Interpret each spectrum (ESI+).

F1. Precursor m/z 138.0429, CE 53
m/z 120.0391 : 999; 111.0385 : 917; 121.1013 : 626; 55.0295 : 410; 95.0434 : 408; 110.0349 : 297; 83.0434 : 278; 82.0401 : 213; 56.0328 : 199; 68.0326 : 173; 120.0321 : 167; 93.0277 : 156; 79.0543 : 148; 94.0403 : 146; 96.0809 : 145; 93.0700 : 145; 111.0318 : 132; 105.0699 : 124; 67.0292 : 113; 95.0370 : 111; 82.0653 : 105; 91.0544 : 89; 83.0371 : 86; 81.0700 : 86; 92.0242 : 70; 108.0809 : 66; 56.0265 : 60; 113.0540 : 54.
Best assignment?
By mass alone: 110.0349 C4H4N3O+, 94.0403 C4H4N3+, 92.0242 C4H2N3+, 82.0401 C3H4N3+, 67.0292 C3H3N2+, 55.0295 C2H3N2+. The spectrum may be mixed. tR 4.5 min.

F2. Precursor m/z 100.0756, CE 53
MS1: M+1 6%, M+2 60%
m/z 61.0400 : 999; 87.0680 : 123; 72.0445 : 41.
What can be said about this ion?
Ion C5H10NO+, likely [M+H]+ of C5H9NO; structure open. Much of the strong signal is not assigned to this ion. tR 4.5 min.

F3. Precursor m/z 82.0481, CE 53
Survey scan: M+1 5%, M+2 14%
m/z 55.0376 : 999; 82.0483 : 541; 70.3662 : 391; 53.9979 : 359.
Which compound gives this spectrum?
Composition C4H5N2+; not identified further. The selected precursor is its M+1 isotope peak. tR 4.5 min.

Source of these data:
Organism or sample type: Mus musculus
Mass spectrometer: Thermo Q Exactive Orbitrap
Preparation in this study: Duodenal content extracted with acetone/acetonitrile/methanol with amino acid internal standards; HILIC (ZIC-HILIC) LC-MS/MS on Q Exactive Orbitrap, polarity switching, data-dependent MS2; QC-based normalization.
Time: 4 h after injection
Treatment: vehicle (saline)
Material: duodenum intestinal content
Run details: treatment group: Vehicle; sample source: Intestinal content
Project: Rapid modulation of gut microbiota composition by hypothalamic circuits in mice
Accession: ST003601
